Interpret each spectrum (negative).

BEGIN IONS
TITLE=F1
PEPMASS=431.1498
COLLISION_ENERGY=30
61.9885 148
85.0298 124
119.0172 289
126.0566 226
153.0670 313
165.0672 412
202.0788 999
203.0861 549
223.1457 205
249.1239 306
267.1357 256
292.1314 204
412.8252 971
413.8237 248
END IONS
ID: Formula: undetermined. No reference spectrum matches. The spectrum may be mixed. Observed at 8.7 min.

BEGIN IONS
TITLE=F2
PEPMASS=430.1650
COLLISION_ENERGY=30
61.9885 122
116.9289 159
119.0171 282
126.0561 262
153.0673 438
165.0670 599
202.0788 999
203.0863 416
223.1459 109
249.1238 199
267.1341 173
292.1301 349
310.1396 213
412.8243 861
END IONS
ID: Formula: undetermined. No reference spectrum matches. Observed at 8.7 min.

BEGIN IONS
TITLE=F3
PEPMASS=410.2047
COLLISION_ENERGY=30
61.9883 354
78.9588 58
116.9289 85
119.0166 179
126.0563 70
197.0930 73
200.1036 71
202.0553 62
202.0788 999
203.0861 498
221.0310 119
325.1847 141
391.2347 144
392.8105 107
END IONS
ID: Formula: undetermined. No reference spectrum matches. The spectrum may be mixed. Observed at 8.7 min.

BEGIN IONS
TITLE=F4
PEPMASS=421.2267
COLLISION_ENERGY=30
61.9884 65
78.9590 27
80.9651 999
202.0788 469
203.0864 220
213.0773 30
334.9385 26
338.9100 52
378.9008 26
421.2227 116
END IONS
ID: [M-H]- of C20H38O7S; probably Docusate, CCCCC(CC)COC(=O)CC(C(=O)OCC(CC)CCCC)S(=O)(=O)O or a near isomer. Estimated probability 0.79. Observed at 8.7 min.
Peak formulas, by exact mass: m/z 421.2227 C20H37O7S- (precursor) | m/z 80.9651 HO3S-
Chance of each structure for C20H38O7S [M-H]-: Docusate, CCCCC(CC)COC(=O)CC(C(=O)OCC(CC)CCCC)S(=O)(=O)O: 0.28 | 1,4-dioctoxy-1,4-dioxobutane-2-sulfonic acid, CCCCCCCCOC(=O)CC(C(=O)OCCCCCCCC)S(=O)(=O)O: 0.06 | 1,4-di(octan-4-yloxy)-1,4-dioxobutane-2-sulfonic acid, CCCCC(CCC)OC(=O)CC(C(=O)OC(CCC)CCCC)S(=O)(=O)O: 0.05 | 2,3-bis(2-ethylhexyl)-2-sulfobutanedioic acid, CCCCC(CC)CC(C(=O)O)C(CC(CC)CCCC)(C(=O)O)S(=O)(=O)O: 0.04 | 1,4-di(octan-3-yloxy)-1,4-dioxobutane-2-sulfonic acid, CCCCCC(CC)OC(=O)CC(C(=O)OC(CC)CCCCC)S(=O)(=O)O: 0.04 | not listed: 0.53

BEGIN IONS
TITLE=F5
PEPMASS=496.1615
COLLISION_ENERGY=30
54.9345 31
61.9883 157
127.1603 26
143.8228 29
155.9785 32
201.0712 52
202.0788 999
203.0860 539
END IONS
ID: Candidate ion formulas, none certain: C26H26NO9- (score 0.86, explains 83%). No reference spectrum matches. Observed at 8.7 min.

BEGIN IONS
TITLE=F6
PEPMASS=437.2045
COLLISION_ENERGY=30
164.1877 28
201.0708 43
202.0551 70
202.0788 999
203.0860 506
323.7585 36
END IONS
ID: Candidate ion formulas, none certain: C20H29N4O7- (score 0.23, explains 86%). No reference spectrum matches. Observed at 8.7 min.

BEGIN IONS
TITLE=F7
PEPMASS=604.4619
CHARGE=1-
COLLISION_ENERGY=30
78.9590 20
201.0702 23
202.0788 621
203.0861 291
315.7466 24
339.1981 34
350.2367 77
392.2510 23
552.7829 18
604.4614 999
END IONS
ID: Tentative composition C33H66NO6S-. A better scan would help confirm this. Observed at 8.7 min.

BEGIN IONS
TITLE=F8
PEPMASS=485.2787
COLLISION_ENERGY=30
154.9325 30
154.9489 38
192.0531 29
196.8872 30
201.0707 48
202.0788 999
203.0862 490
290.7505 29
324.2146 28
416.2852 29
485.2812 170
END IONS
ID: Candidate ion formulas, none certain: C22H45O9S- (score 0.36, explains 66%). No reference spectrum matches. The spectrum may be mixed. Observed at 8.7 min.

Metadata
Acquired on: Thermo Orbitrap Exploris 120
Study design: Untargeted metabolomics of wild-type and CRISPR TIGAR-knockout HT-29 Cl.16E goblet-like colon cells grown in bicarbonate-free DMEM with dialyzed serum. The design compares knockout with wild type, three biological replicates each, to see effects on the pentose phosphate pathway.
Preparation in this study: Cells scraped in cold 80% methanol, sonicated, dried under nitrogen, reconstituted; HILIC (BEH Amide) negative-mode Orbitrap Exploris 120, m/z 70-1050, MS2 HCD; pooled QC injected every 10 runs.
Run type: pooled QC
Sample: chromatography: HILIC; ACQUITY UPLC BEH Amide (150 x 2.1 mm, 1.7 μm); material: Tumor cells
Study: Comparative Untargeted Metabolomics of TIGAR-Knockout and Control HT29 CL.16E Cells
Repository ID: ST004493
